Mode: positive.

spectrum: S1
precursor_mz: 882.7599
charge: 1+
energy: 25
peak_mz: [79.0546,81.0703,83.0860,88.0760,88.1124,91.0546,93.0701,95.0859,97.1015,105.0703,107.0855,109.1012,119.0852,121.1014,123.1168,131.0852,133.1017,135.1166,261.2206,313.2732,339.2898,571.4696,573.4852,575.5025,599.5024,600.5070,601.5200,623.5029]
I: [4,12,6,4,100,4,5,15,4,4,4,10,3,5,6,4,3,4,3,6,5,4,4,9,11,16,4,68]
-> Ion formula probably C55H102NaO6+. The selected precursor is its M+1 isotope peak. Observed at 14.7 min.

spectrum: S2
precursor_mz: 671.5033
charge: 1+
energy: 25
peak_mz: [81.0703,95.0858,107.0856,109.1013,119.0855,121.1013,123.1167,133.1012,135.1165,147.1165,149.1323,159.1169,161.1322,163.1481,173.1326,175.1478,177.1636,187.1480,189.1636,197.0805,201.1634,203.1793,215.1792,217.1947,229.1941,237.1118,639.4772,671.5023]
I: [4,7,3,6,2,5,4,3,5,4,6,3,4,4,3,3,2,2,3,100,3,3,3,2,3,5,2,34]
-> Ranked ion formulas (unconfirmed): C45H67O4+, score 0.61; C33H71N2O11+, score 0.09. The first would be C45H66O4 as [M+H]+. If C45H67O4+: fragment formulas: 197.0805 C10H13O4+, 149.1323 C11H17+, 109.1013 C8H13+, 95.0858 C7H11+. Observed at 14.6 min.

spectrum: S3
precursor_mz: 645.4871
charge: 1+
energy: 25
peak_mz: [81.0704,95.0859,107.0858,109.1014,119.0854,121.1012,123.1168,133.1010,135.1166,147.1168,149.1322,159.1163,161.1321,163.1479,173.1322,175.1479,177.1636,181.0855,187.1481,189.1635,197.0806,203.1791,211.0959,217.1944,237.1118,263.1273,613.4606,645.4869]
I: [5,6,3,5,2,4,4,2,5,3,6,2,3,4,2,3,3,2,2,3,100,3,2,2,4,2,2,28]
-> Ranked ion formulas (unconfirmed): C43H65O4+, score 0.86. The first would be C43H64O4 as [M+H]+. If C43H65O4+: main product ions: 197.0806 C10H13O4+, 95.0859 C7H11+. Observed at 14.5 min.

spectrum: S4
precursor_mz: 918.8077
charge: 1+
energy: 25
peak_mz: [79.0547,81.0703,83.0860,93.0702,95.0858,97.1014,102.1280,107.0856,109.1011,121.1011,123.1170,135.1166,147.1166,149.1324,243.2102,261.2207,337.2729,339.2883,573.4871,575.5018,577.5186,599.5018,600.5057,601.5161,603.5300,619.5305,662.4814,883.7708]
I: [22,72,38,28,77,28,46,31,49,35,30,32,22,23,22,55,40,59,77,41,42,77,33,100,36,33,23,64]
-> Assigned ions: 573.4871 C37H65O4+, 95.0858 C7H11+. Ion formula probably C57H108NO7+. Observed at 14.6 min.

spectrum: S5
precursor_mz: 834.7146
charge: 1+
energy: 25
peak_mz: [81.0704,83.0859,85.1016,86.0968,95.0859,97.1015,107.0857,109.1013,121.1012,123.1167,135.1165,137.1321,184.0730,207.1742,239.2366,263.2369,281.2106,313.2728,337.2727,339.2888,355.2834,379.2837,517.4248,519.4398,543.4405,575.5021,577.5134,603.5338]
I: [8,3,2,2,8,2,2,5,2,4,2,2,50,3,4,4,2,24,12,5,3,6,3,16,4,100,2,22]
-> Fragments with one fitting formula: 109.1013 C8H13+, 95.0859 C7H11+, 81.0704 C6H9+. Observed at 14.6 min.

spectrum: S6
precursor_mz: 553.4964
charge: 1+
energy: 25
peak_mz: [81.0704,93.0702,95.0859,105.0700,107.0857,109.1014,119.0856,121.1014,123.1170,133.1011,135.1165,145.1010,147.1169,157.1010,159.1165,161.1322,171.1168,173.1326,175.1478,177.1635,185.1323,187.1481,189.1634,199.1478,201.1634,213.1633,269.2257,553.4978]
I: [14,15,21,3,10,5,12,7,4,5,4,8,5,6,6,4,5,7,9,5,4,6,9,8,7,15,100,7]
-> Main product ions: 95.0859 C7H11+, 93.0702 C7H9+. Ion formula C38H65O2+; adduct and structure open. Observed at 14.7 min.

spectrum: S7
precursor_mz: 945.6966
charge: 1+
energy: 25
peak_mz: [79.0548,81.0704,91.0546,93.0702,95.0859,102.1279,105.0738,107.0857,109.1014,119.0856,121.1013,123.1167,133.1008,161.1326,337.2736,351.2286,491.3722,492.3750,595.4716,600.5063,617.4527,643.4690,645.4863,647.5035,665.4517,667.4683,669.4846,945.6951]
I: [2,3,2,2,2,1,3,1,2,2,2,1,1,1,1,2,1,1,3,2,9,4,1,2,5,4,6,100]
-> Ion formula probably C61H94NaO6+. Observed at 14.6 min.

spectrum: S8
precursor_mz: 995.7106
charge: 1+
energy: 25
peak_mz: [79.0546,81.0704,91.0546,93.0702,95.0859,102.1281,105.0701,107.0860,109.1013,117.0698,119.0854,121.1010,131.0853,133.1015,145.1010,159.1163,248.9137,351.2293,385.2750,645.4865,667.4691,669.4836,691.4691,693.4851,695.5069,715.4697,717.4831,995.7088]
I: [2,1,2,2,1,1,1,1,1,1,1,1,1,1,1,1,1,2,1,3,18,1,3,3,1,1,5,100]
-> Fragment formulas: 693.4851 C45H66NaO4+, 691.4691 C45H64NaO4+, 667.4691 C43H64NaO4+. Ion formula probably C65H96NaO6+. Observed at 14.7 min.

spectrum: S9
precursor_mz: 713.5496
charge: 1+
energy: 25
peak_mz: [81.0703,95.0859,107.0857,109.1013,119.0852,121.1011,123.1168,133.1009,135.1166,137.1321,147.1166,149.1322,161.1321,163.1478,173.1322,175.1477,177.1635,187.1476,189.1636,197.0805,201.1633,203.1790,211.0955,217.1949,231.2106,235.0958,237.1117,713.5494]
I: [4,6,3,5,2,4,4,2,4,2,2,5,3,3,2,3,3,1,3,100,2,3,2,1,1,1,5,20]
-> Fragments: 237.1117 C13H17O4+, 197.0805 C10H13O4+, 109.1013 C8H13+, 95.0859 C7H11+. Ion formula probably C48H73O4+. Observed at 14.6 min.

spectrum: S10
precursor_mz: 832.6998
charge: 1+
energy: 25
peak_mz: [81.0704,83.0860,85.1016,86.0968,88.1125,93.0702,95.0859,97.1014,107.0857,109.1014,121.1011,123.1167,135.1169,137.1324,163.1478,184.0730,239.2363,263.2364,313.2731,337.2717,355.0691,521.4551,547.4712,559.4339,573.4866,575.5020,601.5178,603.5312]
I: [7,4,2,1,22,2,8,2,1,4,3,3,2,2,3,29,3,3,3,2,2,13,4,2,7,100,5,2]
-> Fragments with one fitting formula: 95.0859 C7H11+, 88.1125 C5H14N+, 81.0704 C6H9+. Observed at 14.7 min.

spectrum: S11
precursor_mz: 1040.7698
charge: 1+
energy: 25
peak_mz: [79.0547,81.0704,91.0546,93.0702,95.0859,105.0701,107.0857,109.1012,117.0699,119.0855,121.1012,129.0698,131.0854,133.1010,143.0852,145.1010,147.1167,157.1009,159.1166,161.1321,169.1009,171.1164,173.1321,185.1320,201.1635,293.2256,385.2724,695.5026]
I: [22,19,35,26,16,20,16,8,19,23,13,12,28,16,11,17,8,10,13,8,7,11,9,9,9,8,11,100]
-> Fragment formulas: 695.5026 C47H67O4+, 91.0546 C7H7+. Ion formula probably C69H102NO6+. Observed at 14.6 min.

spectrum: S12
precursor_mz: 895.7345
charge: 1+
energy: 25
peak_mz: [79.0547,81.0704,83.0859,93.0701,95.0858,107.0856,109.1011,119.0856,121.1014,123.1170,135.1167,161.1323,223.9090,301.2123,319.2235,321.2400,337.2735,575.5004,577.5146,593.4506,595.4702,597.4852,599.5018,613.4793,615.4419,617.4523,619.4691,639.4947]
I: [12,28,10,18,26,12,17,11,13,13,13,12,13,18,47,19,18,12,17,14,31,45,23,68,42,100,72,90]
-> Ion formula C55H100NaO7+; adduct and structure open. Likely class: Glycerolipids. This scan alone may not settle the call. Observed at 14.7 min.

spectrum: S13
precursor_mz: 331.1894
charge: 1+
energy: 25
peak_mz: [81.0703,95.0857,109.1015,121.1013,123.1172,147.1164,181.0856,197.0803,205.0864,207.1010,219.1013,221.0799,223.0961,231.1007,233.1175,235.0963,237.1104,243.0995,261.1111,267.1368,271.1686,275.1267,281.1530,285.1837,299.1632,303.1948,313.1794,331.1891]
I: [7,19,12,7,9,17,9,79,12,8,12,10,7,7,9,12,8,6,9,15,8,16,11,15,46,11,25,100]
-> Mass differences fit H2O to 313.1794, CO to 303.1948, C2H4O2 to 271.1686. Fragments with one fitting formula: 123.1172 C9H15+, 121.1013 C9H13+, 109.1015 C8H13+, 95.0857 C7H11+, 81.0703 C6H9+. Observed at 14.6 min.

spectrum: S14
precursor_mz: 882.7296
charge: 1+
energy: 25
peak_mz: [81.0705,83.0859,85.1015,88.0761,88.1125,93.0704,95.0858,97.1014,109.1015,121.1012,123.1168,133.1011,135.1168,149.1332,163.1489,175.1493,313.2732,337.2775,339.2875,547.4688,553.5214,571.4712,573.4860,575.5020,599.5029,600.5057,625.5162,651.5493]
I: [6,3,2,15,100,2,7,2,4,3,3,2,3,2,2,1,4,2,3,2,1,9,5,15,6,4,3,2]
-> Fragments with one fitting formula: 95.0858 C7H11+, 88.1125 C5H14N+, 88.0761 C4H10NO+, 81.0705 C6H9+. Observed at 14.6 min.

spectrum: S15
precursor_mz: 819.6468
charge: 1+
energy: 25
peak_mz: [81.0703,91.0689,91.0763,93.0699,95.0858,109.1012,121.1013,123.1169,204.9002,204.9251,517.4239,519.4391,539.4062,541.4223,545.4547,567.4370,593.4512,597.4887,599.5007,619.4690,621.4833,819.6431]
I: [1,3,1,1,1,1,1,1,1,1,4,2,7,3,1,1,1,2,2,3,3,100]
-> Fragments with one fitting formula: 121.1013 C9H13+, 109.1012 C8H13+, 95.0858 C7H11+, 91.0763 C4H11O2+, 81.0703 C6H9+. Observed at 14.7 min.

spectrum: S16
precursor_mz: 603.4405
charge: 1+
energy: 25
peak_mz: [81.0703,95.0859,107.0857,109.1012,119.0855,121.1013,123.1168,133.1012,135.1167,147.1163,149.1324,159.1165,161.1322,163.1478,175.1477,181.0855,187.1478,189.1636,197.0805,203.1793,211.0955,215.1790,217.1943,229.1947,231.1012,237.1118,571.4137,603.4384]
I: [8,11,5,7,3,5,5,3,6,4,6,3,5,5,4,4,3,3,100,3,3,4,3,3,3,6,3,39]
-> Fragments: 197.0805 C10H13O4+, 95.0859 C7H11+. Ion formula probably C40H59O4+. Observed at 14.6 min.

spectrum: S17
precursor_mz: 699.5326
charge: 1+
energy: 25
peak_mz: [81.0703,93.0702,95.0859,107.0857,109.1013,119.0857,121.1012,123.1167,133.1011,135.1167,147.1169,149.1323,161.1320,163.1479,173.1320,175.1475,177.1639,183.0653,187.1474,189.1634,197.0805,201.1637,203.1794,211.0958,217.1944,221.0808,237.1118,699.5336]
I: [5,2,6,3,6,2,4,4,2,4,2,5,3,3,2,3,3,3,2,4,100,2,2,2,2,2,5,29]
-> Ranked ion formulas (unconfirmed): C47H71O4+, score 0.67. The first would be C47H70O4 as [M+H]+. If C47H71O4+: peaks explained: 237.1118 C13H17O4+, 197.0805 C10H13O4+, 149.1323 C11H17+, 109.1013 C8H13+, 95.0859 C7H11+, 81.0703 C6H9+. Observed at 14.6 min.

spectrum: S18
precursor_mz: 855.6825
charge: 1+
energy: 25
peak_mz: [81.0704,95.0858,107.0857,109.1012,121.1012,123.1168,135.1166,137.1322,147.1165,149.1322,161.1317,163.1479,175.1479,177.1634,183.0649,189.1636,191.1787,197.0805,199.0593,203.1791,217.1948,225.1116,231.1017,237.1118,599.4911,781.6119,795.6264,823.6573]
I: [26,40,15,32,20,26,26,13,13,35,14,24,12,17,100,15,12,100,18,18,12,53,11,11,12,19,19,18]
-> Mass differences fit CH4O to 823.6573. Ion formula probably C50H96O8P+. Another ion of the same compound would help confirm this. Observed at 14.5 min.

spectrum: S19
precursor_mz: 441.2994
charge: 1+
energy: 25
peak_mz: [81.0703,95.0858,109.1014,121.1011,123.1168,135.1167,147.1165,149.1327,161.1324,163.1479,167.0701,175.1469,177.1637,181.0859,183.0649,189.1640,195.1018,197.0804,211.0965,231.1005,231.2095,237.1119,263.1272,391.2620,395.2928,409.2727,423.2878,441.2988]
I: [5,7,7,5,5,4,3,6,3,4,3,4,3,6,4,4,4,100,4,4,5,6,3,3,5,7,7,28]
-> Fragments: 197.0804 C10H13O4+, 181.0859 C10H13O3+, 109.1014 C8H13+, 95.0858 C7H11+. Ion formula probably C28H41O4+. Observed at 14.6 min.

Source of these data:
MS platform: Thermo Q Exactive Plus Orbitrap
Sample metadata: run type: pooled QC; method: positive mode, reversed phase C18; chromatography: Reversed phase; ACQUITY UPLC CSH C18 (100 x 2.1mm,1.7um); material: Liver
Title: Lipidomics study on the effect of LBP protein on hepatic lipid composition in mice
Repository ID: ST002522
